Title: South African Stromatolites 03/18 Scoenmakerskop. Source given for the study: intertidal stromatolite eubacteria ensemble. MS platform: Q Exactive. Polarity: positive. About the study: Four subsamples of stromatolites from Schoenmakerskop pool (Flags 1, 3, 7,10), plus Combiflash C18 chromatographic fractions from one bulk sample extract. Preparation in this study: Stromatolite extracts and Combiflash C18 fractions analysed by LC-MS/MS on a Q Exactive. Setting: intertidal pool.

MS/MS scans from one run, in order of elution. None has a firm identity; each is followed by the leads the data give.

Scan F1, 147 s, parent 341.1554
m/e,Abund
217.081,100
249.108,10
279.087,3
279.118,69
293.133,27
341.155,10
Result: Ion formula probably C11H22N6NaO5+.
Assigned peaks: 249.108 C8H14N6NaO2+ loss of C3H8O3; 279.118 C9H16N6NaO3+ loss of C2H6O2; 293.133 C10H18N6NaO3+ loss of CH4O2; 341.155 precursor
Ranked candidates for C11H22N6O5 [M+Na]+: COCNc1nc(N(CO)COC)nc(N(CO)COC)n1 (0.35); not listed (0.65)

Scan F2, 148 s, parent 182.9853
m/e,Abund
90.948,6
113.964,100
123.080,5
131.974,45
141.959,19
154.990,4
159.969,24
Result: Reads as inorganic or metal-containing ion.

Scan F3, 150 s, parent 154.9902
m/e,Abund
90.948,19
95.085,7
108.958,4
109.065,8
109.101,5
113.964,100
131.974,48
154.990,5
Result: Likely iron adduct ion: FeC4H7N2O+.

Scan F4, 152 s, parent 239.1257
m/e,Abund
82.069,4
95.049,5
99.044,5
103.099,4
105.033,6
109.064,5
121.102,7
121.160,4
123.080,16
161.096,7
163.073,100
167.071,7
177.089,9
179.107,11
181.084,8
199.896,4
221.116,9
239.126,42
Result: Ion formula probably C11H20NaO4+. A better scan would help confirm this.
Assigned peaks: 95.049 C6H7O+; 99.044 C5H7O2+; 105.033 C7H5O+; 109.064 C7H9O+; 121.102 C9H13+; 123.080 C8H11O+; 161.096 C11H13O+ loss of H7NaO3; 163.073 C8H12NaO2+ loss of C3H8O2; 177.089 C9H14NaO2+ loss of C2H6O2; 179.107 C11H15O2+ loss of H5NaO2; 181.084 C8H14NaO3+ loss of C3H6O; 239.126 precursor

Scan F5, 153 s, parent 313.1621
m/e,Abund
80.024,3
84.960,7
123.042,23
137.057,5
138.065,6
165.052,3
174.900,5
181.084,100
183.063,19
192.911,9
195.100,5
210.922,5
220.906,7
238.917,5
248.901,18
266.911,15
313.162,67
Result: Ion C14H26NaO6+, likely [M+Na]+ of C14H26O6; structure open.
Assigned peaks: 123.042 C5H8NaO2+; 137.057 C6H10NaO2+; 181.084 C8H14NaO3+; 183.063 C7H12NaO4+; 195.100 C9H16NaO3+; 313.162 precursor

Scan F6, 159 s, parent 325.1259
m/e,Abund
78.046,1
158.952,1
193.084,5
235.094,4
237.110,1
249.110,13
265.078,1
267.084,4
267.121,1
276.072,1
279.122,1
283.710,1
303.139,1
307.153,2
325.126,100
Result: Ion formula probably C14H22NaO7+.
Assigned peaks: 193.084 C9H14NaO3+; 235.094 C11H16NaO4+ loss of C3H6O3; 237.110 C11H18NaO4+ loss of C3H4O3; 249.110 C12H18NaO4+ loss of C2H4O3; 267.084 C11H16NaO6+ loss of C3H6O; 267.121 C12H20NaO5+ loss of C2H2O2; 325.126 precursor

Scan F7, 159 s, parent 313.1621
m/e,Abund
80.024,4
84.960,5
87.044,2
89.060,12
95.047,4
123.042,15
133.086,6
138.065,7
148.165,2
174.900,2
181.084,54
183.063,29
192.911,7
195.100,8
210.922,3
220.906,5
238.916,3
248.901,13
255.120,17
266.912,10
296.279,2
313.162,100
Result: Ion C14H26NaO6+, likely [M+Na]+ of C14H26O6; structure open.
Assigned peaks: 89.060 C4H9O2+; 95.047 C4H8NaO+; 123.042 C5H8NaO2+; 133.086 C6H13O3+; 181.084 C8H14NaO3+; 183.063 C7H12NaO4+; 195.100 C9H16NaO3+; 255.120 C11H20NaO5+ loss of C3H6O; 313.162 precursor

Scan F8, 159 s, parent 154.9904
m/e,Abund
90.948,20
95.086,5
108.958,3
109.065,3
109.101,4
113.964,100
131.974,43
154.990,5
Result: Likely iron adduct ion: FeC4H7N2O+.

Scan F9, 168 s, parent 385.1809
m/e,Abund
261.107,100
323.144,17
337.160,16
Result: Ion formula probably C13H26N6NaO6+.
Assigned peaks: 323.144 C11H20N6NaO4+ loss of C2H6O2; 337.160 C12H22N6NaO4+ loss of CH4O2
Ranked candidates for C13H26N6O6 [M+Na]+: COCN(COC)c1nc(N(CO)CO)nc(N(COC)COC)n1 (0.32); COCN(CO)c1nc(N(CO)COC)nc(N(COC)COC)n1 (0.12); not listed (0.56)

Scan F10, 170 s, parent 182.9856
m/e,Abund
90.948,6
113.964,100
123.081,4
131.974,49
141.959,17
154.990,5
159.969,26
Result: Reads as inorganic or metal-containing ion.

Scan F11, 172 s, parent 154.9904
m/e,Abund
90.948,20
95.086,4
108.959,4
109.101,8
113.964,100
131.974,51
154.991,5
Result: Likely iron adduct ion: FeC4H7N2O+.

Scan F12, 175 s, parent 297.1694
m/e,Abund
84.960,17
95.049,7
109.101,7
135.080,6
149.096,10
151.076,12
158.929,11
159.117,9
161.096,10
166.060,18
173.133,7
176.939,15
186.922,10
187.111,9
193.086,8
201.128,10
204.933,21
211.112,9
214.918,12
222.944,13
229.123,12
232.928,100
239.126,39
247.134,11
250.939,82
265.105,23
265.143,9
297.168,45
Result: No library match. Formula: undetermined. Small ions: 173.133 C13H17+, 159.117 C12H15+, 149.096 C10H13O+, 109.101 C8H13+, 95.049 C6H7O+.

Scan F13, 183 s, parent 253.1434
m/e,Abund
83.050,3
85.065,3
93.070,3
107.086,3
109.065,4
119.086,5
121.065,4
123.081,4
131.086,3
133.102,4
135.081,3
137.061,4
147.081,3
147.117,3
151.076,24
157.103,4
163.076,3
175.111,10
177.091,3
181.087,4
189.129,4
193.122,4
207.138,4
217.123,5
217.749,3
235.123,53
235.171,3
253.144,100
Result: Ion formula probably C14H21O4+.

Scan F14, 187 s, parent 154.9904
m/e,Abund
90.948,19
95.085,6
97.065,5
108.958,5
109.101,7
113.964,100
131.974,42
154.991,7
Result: Likely iron adduct ion: FeC4H7N2O+.

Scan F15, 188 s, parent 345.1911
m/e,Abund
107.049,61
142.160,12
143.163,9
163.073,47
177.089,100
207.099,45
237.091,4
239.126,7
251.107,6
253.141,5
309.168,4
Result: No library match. Formula: undetermined. Small ions: 142.160 C9H20N+, 107.049 C7H7O+.
